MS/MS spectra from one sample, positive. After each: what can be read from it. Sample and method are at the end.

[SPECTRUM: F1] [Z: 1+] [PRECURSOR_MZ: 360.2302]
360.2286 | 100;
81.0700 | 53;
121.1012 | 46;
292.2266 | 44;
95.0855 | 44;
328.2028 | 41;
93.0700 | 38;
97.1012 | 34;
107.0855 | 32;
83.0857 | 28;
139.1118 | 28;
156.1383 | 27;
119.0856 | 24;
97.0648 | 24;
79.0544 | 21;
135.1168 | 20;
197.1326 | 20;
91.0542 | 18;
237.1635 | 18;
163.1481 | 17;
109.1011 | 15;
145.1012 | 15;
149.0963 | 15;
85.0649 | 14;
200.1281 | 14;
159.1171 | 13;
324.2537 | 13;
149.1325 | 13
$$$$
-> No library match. Candidate ion formulas, none certain: C18H35NO4P+ (score 0.12, explains 100%). Precursor loses HCl to 324.2537. Fragments with one fitting formula: 163.1481 C12H19+, 159.1171 C12H15+, 156.1383 C9H18NO+, 149.1325 C11H17+, 149.0963 C10H13O+, 145.1012 C11H13+, 139.1118 C9H15O+, 135.1168 C10H15+, 121.1012 C9H13+, 119.0856 C9H11+, 109.1011 C8H13+, 107.0855 C8H11+, 97.1012 C7H13+, 97.0648 C6H9O+, 95.0855 C7H11+, 93.0700 C7H9+, 91.0542 C7H7+, 85.0649 C5H9O+, 83.0857 C6H11+, 81.0700 C6H9+, 79.0544 C6H7+. It comes off at 10.8 min.

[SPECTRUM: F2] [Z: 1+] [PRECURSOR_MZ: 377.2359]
345.2428 | 100;
119.0162 | 88 = C4H7O2S+;
191.1066 | 75 = C12H15O2+;
135.1168 | 56 = C10H15+;
231.1588 | 53 = C12H23O4+;
105.0005 | 48 = C3H5O2S+;
153.1273 | 39 = C10H17O+;
107.0855 | 28 = C8H11+;
93.0699 | 24 = C7H9+;
95.0855 | 24 = C7H11+;
203.1432 | 22 = C14H19O+;
81.0700 | 22 = C6H9+;
85.0649 | 19 = C5H9O+;
317.2476 | 19;
163.1117 | 18 = C11H15O+;
97.0648 | 17 = C6H9O+;
121.1012 | 17 = C9H13+;
109.1011 | 17 = C8H13+;
133.1012 | 15;
111.0804 | 15 = C7H11O+;
177.1275 | 15 = C12H17O+;
145.1013 | 13 = C11H13+;
147.1167 | 13 = C11H15+;
119.0855 | 13 = C9H11+;
159.1170 | 13 = C12H15+;
85.1013 | 12 = C6H13+;
165.1275 | 11 = C11H17O+;
87.0442 | 11 = C4H7O2+
$$$$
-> Likely formula C19H36O5S ([M+H]+, ion C19H37O5S+). It comes off at 10.8 min.

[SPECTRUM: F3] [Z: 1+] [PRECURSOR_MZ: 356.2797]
356.2798 | 100 = C20H38NO4+ precursor;
130.1591 | 94 = C8H20N+;
121.0648 | 76 = C8H9O+;
109.1012 | 63 = C8H13+;
95.0855 | 58 = C7H11+;
163.0753 | 56 = C10H11O2+;
135.0804 | 54 = C9H11O+;
137.0961 | 52 = C9H13O+;
119.0855 | 51 = C9H11+;
114.0913 | 44 = C6H12NO+;
93.0699 | 40 = C7H9+;
117.0698 | 36 = C9H9+;
292.2272 | 34 = C18H30NO2+ (C2H8O2 lost);
162.0913 | 33 = C10H12NO+;
91.0542 | 33 = C7H7+;
324.2543 | 29 = C19H34NO3+ (CH4O lost);
96.0808 | 25 = C6H10N+;
264.2039 | 17;
81.0700 | 15 = C6H9+;
107.0855 | 15 = C8H11+;
107.0491 | 12 = C7H7O+;
85.0648 | 12 = C5H9O+;
79.0544 | 11 = C6H7+;
134.0962 | 10 = C9H12N+;
195.1017 | 9 = C11H15O3+;
145.0647 | 9 = C10H9O+;
97.0649 | 9 = C6H9O+;
129.0904 | 9 = C7H13O2+
$$$$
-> Likely formula C20H37NO4 ([M+H]+, ion C20H38NO4+). It comes off at 10.8 min.

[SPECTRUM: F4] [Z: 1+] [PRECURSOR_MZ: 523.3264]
455.2791 | 100 = C28H39O5+ (CH8O3 lost);
473.2891 | 57 = C28H41O6+ (CH6O2 lost);
109.1012 | 31 = C8H13+;
371.2223 | 27;
327.1947 | 23;
383.2229 | 21;
149.0962 | 20 = C10H13O+;
437.2677 | 20 = C28H37O4+ (CH10O4 lost);
81.0701 | 16 = C6H9+;
107.0856 | 15 = C8H11+;
259.1688 | 15 = C17H23O2+;
155.0703 | 15 = C8H11O3+;
345.2074 | 14 = C21H29O4+;
427.2852 | 13 = C27H39O4+ (C2H8O4 lost);
127.0754 | 13 = C7H11O2+;
153.0906 | 13 = C9H13O2+;
299.1995 | 12 = C20H27O2+;
415.2488 | 12;
189.1277 | 12 = C13H17O+;
95.0854 | 11 = C7H11+;
245.1532 | 11 = C16H21O2+;
121.1013 | 10 = C9H13+;
401.2332 | 10;
133.1009 | 10;
85.0648 | 9 = C5H9O+;
135.0799 | 9 = C9H11O+;
195.1009 | 9 = C11H15O3+;
119.0860 | 9 = C9H11+
$$$$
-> Likely formula C29H46O8 ([M+H]+, ion C29H47O8+). It comes off at 10.9 min.

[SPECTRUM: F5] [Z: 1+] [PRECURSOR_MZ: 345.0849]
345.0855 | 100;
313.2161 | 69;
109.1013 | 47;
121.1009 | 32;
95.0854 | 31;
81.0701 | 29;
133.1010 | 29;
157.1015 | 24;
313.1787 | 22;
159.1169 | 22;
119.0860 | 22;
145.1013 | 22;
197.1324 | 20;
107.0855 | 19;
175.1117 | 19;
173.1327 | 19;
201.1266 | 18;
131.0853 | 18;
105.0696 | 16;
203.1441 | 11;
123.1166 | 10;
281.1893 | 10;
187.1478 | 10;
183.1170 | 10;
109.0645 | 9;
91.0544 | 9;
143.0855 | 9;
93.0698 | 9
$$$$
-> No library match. No formula scored well. Fragments with one fitting formula: 143.0855 C11H11+, 131.0853 C10H11+, 123.1166 C9H15+, 121.1009 C9H13+, 119.0860 C9H11+, 109.1013 C8H13+, 109.0645 C7H9O+, 107.0855 C8H11+, 105.0696 C8H9+, 95.0854 C7H11+, 93.0698 C7H9+, 91.0544 C7H7+, 81.0701 C6H9+. It comes off at 10.9 min.

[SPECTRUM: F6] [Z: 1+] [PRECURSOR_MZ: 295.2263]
135.1167 | 100 = C10H15+;
239.1640 | 99 = C14H23O3+ (C4H8 lost);
121.1011 | 66 = C9H13+;
207.1379 | 65 = C13H19O2+ (C5H12O lost);
75.0443 | 44 = C3H7O2+;
183.1015 | 34 = C10H15O3+;
87.0441 | 25 = C4H7O2+;
119.0855 | 25 = C9H11+;
153.1273 | 20 = C10H17O+;
295.2275 | 20 = C18H31O3+ precursor;
209.1536 | 20 = C13H21O2+ (C5H10O lost);
263.2004 | 18 = C17H27O2+ (CH4O lost);
151.0752 | 17 = C9H11O2+;
97.0648 | 10 = C6H9O+;
209.1899 | 9 = C14H25O+ (C4H6O2 lost);
175.1117 | 9;
105.0546 | 8 = C4H9O3+;
153.0911 | 8 = C9H13O2+;
133.1009 | 8;
91.0541 | 8 = C7H7+;
205.1584 | 7 = C14H21O+ (C4H10O2 lost);
109.1013 | 7 = C8H13+;
149.0960 | 6 = C10H13O+;
177.1639 | 6 = C13H21+;
263.1422 | 6;
105.0698 | 6 = C8H9+;
157.1008 | 6 = C12H13+;
147.1166 | 5 = C11H15+
$$$$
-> Ion formula probably C18H31O3+. This scan alone may not settle the call. It comes off at 10.9 min.

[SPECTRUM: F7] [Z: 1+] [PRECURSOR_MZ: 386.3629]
144.0655 | 100;
176.0918 | 62;
116.0706 | 54 = C5H10NO2+;
84.0445 | 36 = C4H6NO+;
336.3259 | 33 = C22H42NO+ (CH6O2 lost);
158.0813 | 30;
319.2993 | 28 = C22H39O+ (CH9NO2 lost);
368.3524 | 24 = C23H46NO2+ (H2O lost);
95.0855 | 24 = C7H11+;
98.0600 | 24 = C5H8NO+;
97.1012 | 20 = C7H13+;
368.2587 | 20;
81.0700 | 19 = C6H9+;
83.0857 | 18 = C6H11+;
109.1012 | 16 = C8H13+;
301.2885 | 12 = C22H37+ (CH11NO3 lost);
111.1168 | 10 = C8H15+;
138.1277 | 9 = C9H16N+;
208.1696 | 9 = C13H22NO+;
123.1168 | 9 = C9H15+;
121.1012 | 7 = C9H13+;
147.1168 | 7 = C11H15+;
135.1168 | 7 = C10H15+;
133.1010 | 7;
107.0855 | 6 = C8H11+;
159.0653 | 6;
161.1325 | 6 = C12H17+;
149.1326 | 5 = C11H17+
$$$$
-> Ion formula probably C23H48NO3+. It comes off at 10.9 min.

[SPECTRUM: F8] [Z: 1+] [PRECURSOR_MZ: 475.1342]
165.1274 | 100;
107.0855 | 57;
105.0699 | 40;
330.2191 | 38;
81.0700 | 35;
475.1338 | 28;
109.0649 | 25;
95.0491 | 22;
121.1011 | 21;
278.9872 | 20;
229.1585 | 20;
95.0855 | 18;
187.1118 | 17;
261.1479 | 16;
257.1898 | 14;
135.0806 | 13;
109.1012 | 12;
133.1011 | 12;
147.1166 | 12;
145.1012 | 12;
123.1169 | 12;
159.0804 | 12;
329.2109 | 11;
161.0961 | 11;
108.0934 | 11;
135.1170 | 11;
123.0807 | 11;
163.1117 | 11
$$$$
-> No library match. Candidate ion formulas, none certain: C22H23N2O10+ (score 0.50, explains 90%). If right, neutral C22H22N2O10, [M+H]+. If C22H23N2O10+: fragments: 187.1118 C13H15O+, 165.1274 C11H17O+, 163.1117 C11H15O+, 161.0961 C11H13O+, 159.0804 C11H11O+, 147.1166 C11H15+, 145.1012 C11H13+, 135.1170 C10H15+, 135.0806 C9H11O+, 123.1169 C9H15+, 123.0807 C8H11O+, 121.1011 C9H13+, 109.1012 C8H13+, 109.0649 C7H9O+, 107.0855 C8H11+, 105.0699 C8H9+, 95.0855 C7H11+, 95.0491 C6H7O+, 81.0700 C6H9+. It comes off at 11.0 min.

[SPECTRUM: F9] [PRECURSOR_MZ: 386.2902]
368.3524 | 100;
336.3260 | 85;
97.1012 | 52 = C7H13+;
83.0857 | 50 = C6H11+;
319.2993 | 47;
95.0855 | 43 = C7H11+;
81.0700 | 37 = C6H9+;
109.1012 | 28 = C8H13+;
111.1169 | 25 = C8H15+;
301.2885 | 18;
123.1168 | 17 = C9H15+;
121.1012 | 17 = C9H13+;
207.1016 | 16 = C12H15O3+;
135.1168 | 14 = C10H15+;
337.2735 | 14;
355.3204 | 13;
354.3370 | 12;
147.1168 | 12 = C11H15+;
161.1325 | 12 = C12H17+;
133.1012 | 11;
93.0700 | 10 = C7H9+;
107.0855 | 10 = C8H11+;
177.1276 | 10 = C12H17O+;
149.1327 | 9 = C11H17+;
175.1484 | 9 = C13H19+;
119.0855 | 9 = C9H11+;
125.1325 | 8 = C9H17+;
137.1326 | 8 = C10H17+
$$$$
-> Ion formula probably C21H40NO5+. This scan alone may not settle the call. It comes off at 11.0 min.

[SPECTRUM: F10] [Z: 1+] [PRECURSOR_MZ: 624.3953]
109.0284 | 100 = C6H5O2+;
229.0708 | 87 = C10H13O6+;
127.0390 | 67 = C6H7O3+;
81.0337 | 49 = C5H5O+;
425.2894 | 29;
239.2370 | 26 = C16H31O+;
95.0856 | 19 = C7H11+;
109.1012 | 12 = C8H13+;
97.0285 | 11 = C5H5O2+;
81.0700 | 10 = C6H9+;
169.0499 | 10 = C8H9O4+;
85.1012 | 9 = C6H13+;
83.0856 | 9 = C6H11+;
97.1010 | 7 = C7H13+;
485.3101 | 7;
123.1169 | 7 = C9H15+;
139.0390 | 6 = C7H7O3+;
99.0440 | 5 = C5H7O2+
$$$$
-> [M+NH4]+ of C30H54O12; a weak lead is CCCCCCCCCCCCCCCC(=O)OC1C(O)C(COC(C)=O)OC(OCC(O)C(O)CO)C1OC(C)=O or something close to it. Likely class: Saccharolipids. It comes off at 11.0 min.
Structure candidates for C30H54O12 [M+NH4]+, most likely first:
CCCCCCCCCCCCCCCC(=O)OC1C(O)C(COC(C)=O)OC(OCC(O)C(O)CO)C1OC(C)=O: 0.09
CCCCCCCCCCCCCCCC(=O)OC1C(OC(C)=O)C(CO)OC(OCC(O)C(O)CO)C1OC(C)=O (in silico): 0.03
none of these: 0.88

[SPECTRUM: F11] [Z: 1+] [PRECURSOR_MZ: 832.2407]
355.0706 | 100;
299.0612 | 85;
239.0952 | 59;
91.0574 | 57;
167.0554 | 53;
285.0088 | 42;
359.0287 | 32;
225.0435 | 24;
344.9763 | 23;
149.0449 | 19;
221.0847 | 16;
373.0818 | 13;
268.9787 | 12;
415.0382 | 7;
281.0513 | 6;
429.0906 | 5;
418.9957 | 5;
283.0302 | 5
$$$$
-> Likely siloxane background ion. It comes off at 11.0 min.

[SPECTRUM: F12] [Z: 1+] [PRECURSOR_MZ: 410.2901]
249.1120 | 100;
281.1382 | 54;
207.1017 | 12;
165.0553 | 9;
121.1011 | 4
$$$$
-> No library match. Candidate ion formulas, none certain: C23H40NO5+ (score 0.48, explains 62%). It comes off at 11.1 min.

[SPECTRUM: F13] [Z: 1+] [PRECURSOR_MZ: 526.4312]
89.0597 | 100;
133.0857 | 86;
244.9960 | 25;
177.1123 | 22;
95.0855 | 21 = C7H11+;
81.0702 | 20 = C6H9+;
509.4012 | 20;
85.1013 | 17 = C6H13+;
109.1013 | 17 = C8H13+;
107.0856 | 13 = C8H11+;
312.2484 | 12;
105.0698 | 12 = C8H9+;
135.1167 | 12 = C10H15+;
165.0925 | 11;
202.8115 | 11;
379.1412 | 11;
135.9962 | 10
$$$$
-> Likely formula C27H56O8 ([M+NH4]+, ion C27H60NO8+). It comes off at 11.1 min.
Structure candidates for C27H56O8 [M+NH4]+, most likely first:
CCCCCCCCCCCCCOCCOCCOCCOCCOCCOCCOCCO: 0.30
CC(C)CCCCCCCCCCOCCOCCOCCOCCOCCOCCOCCO: 0.16
none of these: 0.54

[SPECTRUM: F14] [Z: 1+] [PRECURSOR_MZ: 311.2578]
279.2315 | 100 = C18H31O2+ (CH4O lost);
153.1274 | 61 = C10H17O+;
95.0855 | 50 = C7H11+;
135.1168 | 46 = C10H15+;
81.0700 | 36 = C6H9+;
107.0855 | 35 = C8H11+;
121.1011 | 34 = C9H13+;
261.2209 | 32 = C18H29O+ (CH6O2 lost);
109.1012 | 31 = C8H13+;
233.2259 | 25 = C17H29+ (C2H6O3 lost);
83.0856 | 25 = C6H11+;
93.0699 | 22 = C7H9+;
243.2107 | 17 = C18H27+ (CH8O3 lost);
79.0543 | 16 = C6H7+;
149.1324 | 15 = C11H17+;
123.1170 | 14 = C9H15+;
251.2383 | 14;
137.1323 | 11 = C10H17+;
97.1014 | 10 = C7H13+;
97.0648 | 10 = C6H9O+;
149.0961 | 10 = C10H13O+;
131.0857 | 9 = C10H11+;
151.1480 | 9 = C11H19+;
163.1477 | 8 = C12H19+;
163.1115 | 8 = C11H15O+;
159.1169 | 8 = C12H15+;
133.1012 | 8;
125.0962 | 7 = C8H13O+
$$$$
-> Probably FA 18:2;O methyl ester, C19H34O3, as [M+H]+. It comes off at 11.1 min.

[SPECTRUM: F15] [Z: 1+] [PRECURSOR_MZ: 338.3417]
338.3416 | 100 = C22H44NO+ precursor;
97.1012 | 58 = C7H13+;
83.0857 | 54 = C6H11+;
321.3141 | 44 = C22H41O+ (NH3 lost);
95.0855 | 41 = C7H11+;
81.0700 | 39 = C6H9+;
303.3038 | 36 = C22H39+ (H2O + NH3 lost);
111.1168 | 32 = C8H15+;
135.1166 | 31 = C10H15+;
121.1011 | 30 = C9H13+;
109.1013 | 27 = C8H13+;
149.1326 | 20 = C11H17+;
100.0758 | 20 = C5H10NO+;
114.0917 | 19 = C6H12NO+;
123.1166 | 16 = C9H15+;
111.0805 | 16 = C7H11O+;
107.0853 | 16 = C8H11+;
93.0701 | 15 = C7H9+;
85.1014 | 14 = C6H13+;
97.0649 | 14 = C6H9O+;
163.1483 | 13 = C12H19+;
125.0960 | 13 = C8H13O+;
128.1068 | 12 = C7H14NO+;
139.1117 | 9 = C9H15O+;
125.1324 | 9 = C9H17+;
177.1635 | 7 = C13H21+;
137.1322 | 7 = C10H17+;
86.0600 | 6 = C4H8NO+
$$$$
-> Likely formula C22H43NO ([M+H]+, ion C22H44NO+). It comes off at 11.1 min.

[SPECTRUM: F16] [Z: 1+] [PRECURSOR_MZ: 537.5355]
282.2788 | 100 = C18H36NO+;
355.0700 | 33;
281.2948 | 29 = C18H37N2+;
285.0092 | 26;
91.0574 | 24;
299.3052 | 20 = C18H39N2O+;
223.0637 | 15;
299.0612 | 13;
225.0430 | 12;
254.2478 | 11 = C16H32NO+;
310.3099 | 9 = C20H40NO+;
537.5355 | 6 = C34H69N2O2+ precursor;
356.0709 | 6;
268.9782 | 6;
373.0806 | 4
$$$$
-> [M+H]+ of C34H68N2O2; a weak lead is N-[2-(hexadecanoylamino)ethyl]hexadecanamide, CCCCCCCCCCCCCCCC(=O)NCCNC(=O)CCCCCCCCCCCCCCC or something close to it. Likely class: Fatty Acyls. It comes off at 11.2 min.
Structure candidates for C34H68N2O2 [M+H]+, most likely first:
N-[2-(hexadecanoylamino)ethyl]hexadecanamide, CCCCCCCCCCCCCCCC(=O)NCCNC(=O)CCCCCCCCCCCCCCC: 0.57
none of these: 0.43

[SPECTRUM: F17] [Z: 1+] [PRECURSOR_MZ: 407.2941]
407.2950 | 100 = C28H39O2+ precursor;
375.2660 | 58;
173.0961 | 34 = C12H13O+;
389.2825 | 28 = C28H37O+ (H2O lost);
83.0856 | 22 = C6H11+;
199.1116 | 21 = C14H15O+;
347.2698 | 21;
265.1575 | 20;
109.1011 | 16 = C8H13+;
95.0857 | 16 = C7H11+;
237.1272 | 14 = C17H17O+;
167.0854 | 14 = C13H11+;
81.0699 | 13 = C6H9+;
213.1277 | 13 = C15H17O+;
107.0855 | 12 = C8H11+;
263.1433 | 11 = C19H19O+;
105.0695 | 10 = C8H9+;
93.0699 | 7 = C7H9+;
121.1009 | 6 = C9H13+;
123.1167 | 6 = C9H15+;
97.1014 | 5 = C7H13+;
171.1165 | 5 = C13H15+;
278.1656 | 5;
157.1013 | 4 = C12H13+;
171.0797 | 4 = C12H11O+;
145.1014 | 4 = C11H13+;
159.1172 | 4 = C12H15+;
225.1275 | 4 = C16H17O+
$$$$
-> Ion formula C28H39O2+; adduct and structure open. This scan alone may not settle the call. It comes off at 11.2 min.

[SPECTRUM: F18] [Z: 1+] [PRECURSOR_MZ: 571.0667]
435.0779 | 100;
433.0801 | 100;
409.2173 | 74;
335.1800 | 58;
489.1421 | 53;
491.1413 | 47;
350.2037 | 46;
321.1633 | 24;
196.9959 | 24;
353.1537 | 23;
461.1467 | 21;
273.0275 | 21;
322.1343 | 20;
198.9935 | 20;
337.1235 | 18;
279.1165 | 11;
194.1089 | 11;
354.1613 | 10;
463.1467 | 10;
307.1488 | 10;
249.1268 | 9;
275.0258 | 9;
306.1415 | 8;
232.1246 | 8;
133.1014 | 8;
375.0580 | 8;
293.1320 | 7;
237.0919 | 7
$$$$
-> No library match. No formula scored well. It comes off at 11.2 min.

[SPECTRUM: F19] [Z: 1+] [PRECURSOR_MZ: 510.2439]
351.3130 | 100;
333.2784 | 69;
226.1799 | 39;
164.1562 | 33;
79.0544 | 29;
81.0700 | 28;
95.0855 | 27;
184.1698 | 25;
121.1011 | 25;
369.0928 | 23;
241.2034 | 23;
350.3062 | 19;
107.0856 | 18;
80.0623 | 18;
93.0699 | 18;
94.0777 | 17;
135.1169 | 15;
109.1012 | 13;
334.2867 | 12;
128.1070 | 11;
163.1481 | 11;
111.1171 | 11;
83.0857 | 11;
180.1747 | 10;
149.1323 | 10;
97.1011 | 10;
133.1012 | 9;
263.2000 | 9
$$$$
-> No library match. Candidate ion formulas, none certain: C26H41NO5PS+ (score 0.09, explains 100%). Fragments with one fitting formula: 163.1481 C12H19+, 149.1323 C11H17+, 135.1169 C10H15+, 128.1070 C7H14NO+, 121.1011 C9H13+, 111.1171 C8H15+, 109.1012 C8H13+, 107.0856 C8H11+, 97.1011 C7H13+, 95.0855 C7H11+, 93.0699 C7H9+, 83.0857 C6H11+, 81.0700 C6H9+, 79.0544 C6H7+. It comes off at 11.3 min.

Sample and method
Source given for the study: environmental samples
MS platform: Q Exactive
Sample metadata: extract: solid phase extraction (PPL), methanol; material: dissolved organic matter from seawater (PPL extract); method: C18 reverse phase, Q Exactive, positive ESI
Project: Lab ETNP 2017 and 2018
Keywords: DOM, marine metabolomes
